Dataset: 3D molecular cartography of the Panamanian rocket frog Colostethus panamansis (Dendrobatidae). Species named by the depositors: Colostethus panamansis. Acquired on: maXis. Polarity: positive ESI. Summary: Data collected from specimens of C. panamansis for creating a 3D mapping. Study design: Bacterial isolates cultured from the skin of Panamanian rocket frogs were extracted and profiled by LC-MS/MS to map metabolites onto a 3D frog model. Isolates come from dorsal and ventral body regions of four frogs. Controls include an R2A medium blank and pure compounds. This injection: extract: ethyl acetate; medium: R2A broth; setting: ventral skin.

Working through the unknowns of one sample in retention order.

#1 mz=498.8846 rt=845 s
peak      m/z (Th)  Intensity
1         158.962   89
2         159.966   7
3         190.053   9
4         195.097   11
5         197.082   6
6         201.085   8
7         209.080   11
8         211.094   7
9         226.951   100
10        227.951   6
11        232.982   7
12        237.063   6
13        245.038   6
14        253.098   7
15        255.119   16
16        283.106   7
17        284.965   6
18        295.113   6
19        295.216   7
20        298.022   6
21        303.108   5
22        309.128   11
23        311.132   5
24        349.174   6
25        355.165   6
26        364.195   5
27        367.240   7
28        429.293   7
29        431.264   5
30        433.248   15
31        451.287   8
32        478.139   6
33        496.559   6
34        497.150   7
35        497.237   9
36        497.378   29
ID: Reads as inorganic or metal-containing ion. A better scan would help confirm this. Confidence 0.71.

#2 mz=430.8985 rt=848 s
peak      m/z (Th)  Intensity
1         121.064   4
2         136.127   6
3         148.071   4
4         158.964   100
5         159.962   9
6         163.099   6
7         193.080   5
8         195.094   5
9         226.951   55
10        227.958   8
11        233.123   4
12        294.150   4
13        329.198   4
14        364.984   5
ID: Reads as inorganic or metal-containing ion. Confidence 0.80.

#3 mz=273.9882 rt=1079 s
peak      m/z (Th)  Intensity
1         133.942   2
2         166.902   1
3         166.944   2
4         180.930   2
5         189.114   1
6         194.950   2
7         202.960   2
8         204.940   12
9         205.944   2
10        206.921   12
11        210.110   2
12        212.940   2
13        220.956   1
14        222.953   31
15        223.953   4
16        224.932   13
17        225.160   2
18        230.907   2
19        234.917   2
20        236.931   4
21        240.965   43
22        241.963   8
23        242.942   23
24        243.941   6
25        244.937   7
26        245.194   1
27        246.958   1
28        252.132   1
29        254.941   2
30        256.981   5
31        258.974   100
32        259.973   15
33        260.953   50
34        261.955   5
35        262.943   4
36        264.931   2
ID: Reads as inorganic or metal-containing ion. Confidence 0.80.

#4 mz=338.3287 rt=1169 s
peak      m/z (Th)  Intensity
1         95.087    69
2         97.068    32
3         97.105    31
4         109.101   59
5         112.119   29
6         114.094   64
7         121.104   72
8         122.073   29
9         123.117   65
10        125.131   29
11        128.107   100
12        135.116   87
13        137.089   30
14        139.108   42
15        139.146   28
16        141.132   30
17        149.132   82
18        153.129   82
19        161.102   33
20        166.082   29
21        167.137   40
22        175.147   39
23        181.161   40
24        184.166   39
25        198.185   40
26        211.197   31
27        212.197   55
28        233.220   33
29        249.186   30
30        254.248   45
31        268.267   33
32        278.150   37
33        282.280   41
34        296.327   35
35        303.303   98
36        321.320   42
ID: By mass alone: 125.131 C9H17+, 95.087 C7H11+. No confident formula. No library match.

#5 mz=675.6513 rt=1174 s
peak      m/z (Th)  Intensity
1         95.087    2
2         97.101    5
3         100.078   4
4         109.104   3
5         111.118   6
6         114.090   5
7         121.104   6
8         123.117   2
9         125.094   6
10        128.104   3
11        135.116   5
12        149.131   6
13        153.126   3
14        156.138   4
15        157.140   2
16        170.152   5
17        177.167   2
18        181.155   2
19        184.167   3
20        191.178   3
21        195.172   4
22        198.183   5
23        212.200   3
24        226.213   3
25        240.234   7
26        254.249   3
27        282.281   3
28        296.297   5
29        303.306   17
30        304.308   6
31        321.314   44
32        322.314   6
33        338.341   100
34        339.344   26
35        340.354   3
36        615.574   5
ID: By mass alone: 111.118 C8H15+, 97.101 C7H13+. No confident formula. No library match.

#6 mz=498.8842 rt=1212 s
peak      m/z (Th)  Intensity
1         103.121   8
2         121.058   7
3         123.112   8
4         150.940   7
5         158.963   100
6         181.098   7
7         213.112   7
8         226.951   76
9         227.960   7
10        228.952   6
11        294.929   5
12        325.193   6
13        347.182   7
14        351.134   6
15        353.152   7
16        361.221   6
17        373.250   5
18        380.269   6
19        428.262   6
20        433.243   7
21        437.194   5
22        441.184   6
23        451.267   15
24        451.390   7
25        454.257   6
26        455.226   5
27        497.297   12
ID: Reads as inorganic or metal-containing ion. Confidence 0.80.

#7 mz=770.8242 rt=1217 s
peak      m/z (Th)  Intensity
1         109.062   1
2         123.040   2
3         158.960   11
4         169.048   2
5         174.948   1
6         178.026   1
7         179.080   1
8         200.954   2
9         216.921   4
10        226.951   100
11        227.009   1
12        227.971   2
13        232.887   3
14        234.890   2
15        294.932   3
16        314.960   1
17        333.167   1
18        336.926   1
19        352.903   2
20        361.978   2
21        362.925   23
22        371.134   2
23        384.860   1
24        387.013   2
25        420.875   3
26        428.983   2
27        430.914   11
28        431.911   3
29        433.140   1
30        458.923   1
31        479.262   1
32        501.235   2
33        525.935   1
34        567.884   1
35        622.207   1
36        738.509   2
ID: Likely salt cluster ion: C8H13O23S2Na10+. Confidence 0.84.

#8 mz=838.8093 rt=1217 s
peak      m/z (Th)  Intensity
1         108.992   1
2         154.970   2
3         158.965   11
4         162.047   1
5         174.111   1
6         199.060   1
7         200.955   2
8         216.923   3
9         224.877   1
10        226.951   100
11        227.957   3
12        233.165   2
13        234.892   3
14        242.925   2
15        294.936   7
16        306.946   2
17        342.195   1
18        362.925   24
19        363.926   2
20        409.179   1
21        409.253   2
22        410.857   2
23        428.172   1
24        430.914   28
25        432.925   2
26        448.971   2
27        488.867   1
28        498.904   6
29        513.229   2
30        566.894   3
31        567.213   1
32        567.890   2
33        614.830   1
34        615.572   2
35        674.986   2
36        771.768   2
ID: Likely salt cluster ion: C9H11N2O25Na11K+. Confidence 0.62.
